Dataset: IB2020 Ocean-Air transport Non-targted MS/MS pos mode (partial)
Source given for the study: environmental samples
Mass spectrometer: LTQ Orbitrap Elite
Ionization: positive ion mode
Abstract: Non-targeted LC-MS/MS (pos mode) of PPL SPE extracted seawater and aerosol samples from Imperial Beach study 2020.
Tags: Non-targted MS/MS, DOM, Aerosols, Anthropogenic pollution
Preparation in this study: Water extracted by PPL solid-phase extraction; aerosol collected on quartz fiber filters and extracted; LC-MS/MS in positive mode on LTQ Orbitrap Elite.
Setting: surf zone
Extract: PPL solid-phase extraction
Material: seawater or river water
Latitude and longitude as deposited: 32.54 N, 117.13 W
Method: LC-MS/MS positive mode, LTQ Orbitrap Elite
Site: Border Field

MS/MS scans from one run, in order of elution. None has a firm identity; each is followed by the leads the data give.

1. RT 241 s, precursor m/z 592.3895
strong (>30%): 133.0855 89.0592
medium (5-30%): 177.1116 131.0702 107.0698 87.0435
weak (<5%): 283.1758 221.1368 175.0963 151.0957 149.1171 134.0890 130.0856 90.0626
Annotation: Ion C26H58NO13+, likely [M+NH4]+ of C26H54O13; structure open. Likely class: Organooxygen compounds.
Structure candidates for C26H54O13 [M+NH4]+, most likely first: CCOCCOCCOCCOCCOCCOCCOCCOCCOCCOCCOCCOCCO 0.43; OCCOCCOCCOCCOCCOCCCCOCCOCCOCCOCCOCCOCCO 0.05; not listed 0.52
Assigned peaks: m/z 177.1116 C8H17O4+; m/z 133.0855 C6H13O3+; m/z 131.0702 C6H11O3+; m/z 107.0698 C4H11O3+; m/z 89.0592 C4H9O2+; m/z 87.0435 C4H7O2+

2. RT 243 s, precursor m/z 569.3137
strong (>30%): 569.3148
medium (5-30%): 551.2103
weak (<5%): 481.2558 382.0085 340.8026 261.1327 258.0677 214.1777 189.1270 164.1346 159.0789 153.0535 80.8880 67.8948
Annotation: Composition C24H50NaO13+; not identified further. This ion alone may not settle the call.

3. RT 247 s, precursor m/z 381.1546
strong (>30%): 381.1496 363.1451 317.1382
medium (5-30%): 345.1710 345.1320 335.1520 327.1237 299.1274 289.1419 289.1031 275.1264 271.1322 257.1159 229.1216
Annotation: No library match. Formula: undetermined. Mass differences fit 2 H2O to 345.1320, CH2O2 + H2O to 317.1382.

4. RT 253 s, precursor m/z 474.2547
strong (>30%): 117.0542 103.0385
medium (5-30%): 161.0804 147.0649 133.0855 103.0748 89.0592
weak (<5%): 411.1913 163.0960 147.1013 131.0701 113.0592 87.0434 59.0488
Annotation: Likely COC(=O)COCCOCCOCCOCCOCCOCCOCCOCC(=O)O (C19H36O12, [M+NH4]+). Likely class: Carboxylic acids and derivatives.
Structure candidates for C19H36O12 [M+NH4]+, most likely first: COC(=O)COCCOCCOCCOCCOCCOCCOCCOCC(=O)O 0.72; not listed 0.28
Assigned peaks: m/z 161.0804 C7H13O4+ (*CCOCCOCC(=O)OC); m/z 147.0649 C6H11O4+; m/z 133.0855 C6H13O3+; m/z 117.0542 C5H9O3+ (*CCOCC(=O)OC); m/z 113.0592 C6H9O2+; m/z 103.0748 C5H11O2+; m/z 103.0385 C4H7O3+; m/z 89.0592 C4H9O2+; m/z 59.0488 C3H7O+

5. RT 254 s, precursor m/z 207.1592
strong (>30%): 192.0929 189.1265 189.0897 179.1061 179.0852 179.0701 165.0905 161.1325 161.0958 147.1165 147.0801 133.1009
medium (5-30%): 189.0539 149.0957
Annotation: Composition C10H23O4+; not identified further. A better scan would help confirm this.

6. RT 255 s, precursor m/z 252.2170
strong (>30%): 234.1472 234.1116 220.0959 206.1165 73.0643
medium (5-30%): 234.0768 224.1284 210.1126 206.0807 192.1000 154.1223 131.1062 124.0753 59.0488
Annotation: Tentative composition C12H30NO4+. A better scan would help confirm this.

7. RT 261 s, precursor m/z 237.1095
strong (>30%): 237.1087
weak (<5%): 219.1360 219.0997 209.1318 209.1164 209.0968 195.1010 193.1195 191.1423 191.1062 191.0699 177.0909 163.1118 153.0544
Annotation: Tentative composition C11H18NaO4+.

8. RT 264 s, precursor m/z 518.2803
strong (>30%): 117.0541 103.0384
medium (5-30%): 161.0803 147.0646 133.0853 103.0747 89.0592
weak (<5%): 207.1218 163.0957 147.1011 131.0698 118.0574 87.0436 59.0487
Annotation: [M+NH4]+ of C21H40O13; best candidate, uncertain: COC(=O)COCCOCCOCCOCCOCCOCCOCCOCCOCC(=O)O. Likely class: Carboxylic acids and derivatives.
Structure candidates for C21H40O13 [M+NH4]+, most likely first: COC(=O)COCCOCCOCCOCCOCCOCCOCCOCCOCC(=O)O 0.67; not listed 0.33
Assigned peaks: m/z 161.0803 C7H13O4+; m/z 147.0646 C6H11O4+; m/z 133.0853 C6H13O3+; m/z 117.0541 C5H9O3+; m/z 103.0747 C5H11O2+; m/z 103.0384 C4H7O3+; m/z 89.0592 C4H9O2+; m/z 59.0487 C3H7O+

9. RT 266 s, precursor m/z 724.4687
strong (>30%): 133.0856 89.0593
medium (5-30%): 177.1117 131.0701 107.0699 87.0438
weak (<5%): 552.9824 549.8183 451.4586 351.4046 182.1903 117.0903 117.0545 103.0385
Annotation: Tentative composition C32H70NO16+.
Structure candidates for C32H66O16 [M+NH4]+, most likely first: OCCOCCOCCOCCOCCOCCOCCOCCCCOCCOCCOCCOCCOCCOCCOCCO (in silico) 0.11; CCOCCOCCOCCOCCOCCOCCOCCOCCOCCOCCOCCOCCOCCOCCOCCO 0.04; not listed 0.85
Assigned peaks: m/z 177.1117 C8H17O4+; m/z 133.0856 C6H13O3+; m/z 131.0701 C6H11O3+; m/z 107.0699 C4H11O3+; m/z 89.0593 C4H9O2+; m/z 87.0438 C4H7O2+

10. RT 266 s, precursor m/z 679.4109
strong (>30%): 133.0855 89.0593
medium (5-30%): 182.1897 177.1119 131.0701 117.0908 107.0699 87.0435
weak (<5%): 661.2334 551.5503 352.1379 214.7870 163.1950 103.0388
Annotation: Likely HO-PEG15-OH, OCCOCCOCCOCCOCCOCCOCCOCCOCCOCCOCCOCCOCCOCCOCCO (C30H62O16, [M+H]+). Likely class: Organooxygen compounds.
Structure candidates for C30H62O16 [M+H]+, most likely first: HO-PEG15-OH, OCCOCCOCCOCCOCCOCCOCCOCCOCCOCCOCCOCCOCCOCCOCCO 0.85; not listed 0.15
Assigned peaks: m/z 177.1119 C8H17O4+ (*CCOCCOCCOCCO); m/z 133.0855 C6H13O3+ (*CCOCCOCCO); m/z 131.0701 C6H11O3+; m/z 117.0908 C6H13O2+; m/z 107.0699 C4H11O3+ (*OCCOCCO); m/z 89.0593 C4H9O2+ (*CCOCCO); m/z 87.0435 C4H7O2+

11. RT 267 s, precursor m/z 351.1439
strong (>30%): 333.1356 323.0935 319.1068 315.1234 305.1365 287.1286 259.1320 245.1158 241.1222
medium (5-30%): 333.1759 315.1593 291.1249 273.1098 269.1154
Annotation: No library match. Formula: undetermined. Mass differences fit CH2O2 to 305.1365.

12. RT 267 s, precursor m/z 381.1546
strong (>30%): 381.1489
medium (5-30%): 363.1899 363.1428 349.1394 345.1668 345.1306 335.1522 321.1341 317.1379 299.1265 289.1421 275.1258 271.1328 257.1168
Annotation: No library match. Formula: undetermined. Mass differences fit H2O to 363.1428, CH2O2 + H2O to 317.1379.

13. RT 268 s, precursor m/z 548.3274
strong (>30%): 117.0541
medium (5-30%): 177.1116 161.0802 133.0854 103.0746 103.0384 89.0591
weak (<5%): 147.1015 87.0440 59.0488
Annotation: Likely COC(=O)COCCOCCOCCOCCOCCOCCOCCOCCOCCOCCO (C23H46O13, [M+NH4]+). Likely class: Carboxylic acids and derivatives.
Structure candidates for C23H46O13 [M+NH4]+, most likely first: COC(=O)COCCOCCOCCOCCOCCOCCOCCOCCOCCOCCO 0.73; O=C(O)CCOCCOCCOCCOCCOCCOCCOCCOCCOCCOCCO 0.04; not listed 0.23
Assigned peaks: m/z 177.1116 C8H17O4+ (*CCOCCOCCOCCO); m/z 161.0802 C7H13O4+; m/z 133.0854 C6H13O3+ (*CCOCCOCCO); m/z 117.0541 C5H9O3+; m/z 103.0746 C5H11O2+; m/z 103.0384 C4H7O3+; m/z 89.0591 C4H9O2+ (*CCOCCO); m/z 59.0488 C3H7O+

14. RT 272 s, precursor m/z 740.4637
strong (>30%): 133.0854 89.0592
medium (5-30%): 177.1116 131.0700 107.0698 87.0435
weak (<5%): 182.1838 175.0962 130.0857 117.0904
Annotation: Likely HO-PEG16-OH, OCCOCCOCCOCCOCCOCCOCCOCCOCCOCCOCCOCCOCCOCCOCCOCCO (C32H66O17, [M+NH4]+). Likely class: Organooxygen compounds.
Structure candidates for C32H66O17 [M+NH4]+, most likely first: HO-PEG16-OH, OCCOCCOCCOCCOCCOCCOCCOCCOCCOCCOCCOCCOCCOCCOCCOCCO 0.84; not listed 0.16
Assigned peaks: m/z 177.1116 C8H17O4+ (*CCOCCOCCOCCO); m/z 133.0854 C6H13O3+ (*CCOCCOCCO); m/z 131.0700 C6H11O3+; m/z 107.0698 C4H11O3+ (*OCCOCCO); m/z 89.0592 C4H9O2+ (*CCOCCO); m/z 87.0435 C4H7O2+

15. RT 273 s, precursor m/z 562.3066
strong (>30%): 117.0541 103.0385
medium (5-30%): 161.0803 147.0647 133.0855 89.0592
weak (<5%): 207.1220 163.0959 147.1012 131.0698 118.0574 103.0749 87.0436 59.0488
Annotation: [M+NH4]+ of C23H44O14; best candidate, uncertain: COC(=O)COCCOCCOCCOCCOCCOCCOCCOCCOCCOCC(=O)O. Likely class: Carboxylic acids and derivatives.
Structure candidates for C23H44O14 [M+NH4]+, most likely first: COC(=O)COCCOCCOCCOCCOCCOCCOCCOCCOCCOCC(=O)O 0.63; not listed 0.37
Assigned peaks: m/z 161.0803 C7H13O4+; m/z 147.0647 C6H11O4+; m/z 133.0855 C6H13O3+; m/z 117.0541 C5H9O3+; m/z 103.0749 C5H11O2+; m/z 103.0385 C4H7O3+; m/z 89.0592 C4H9O2+; m/z 87.0436 C4H7O2+; m/z 59.0488 C3H7O+
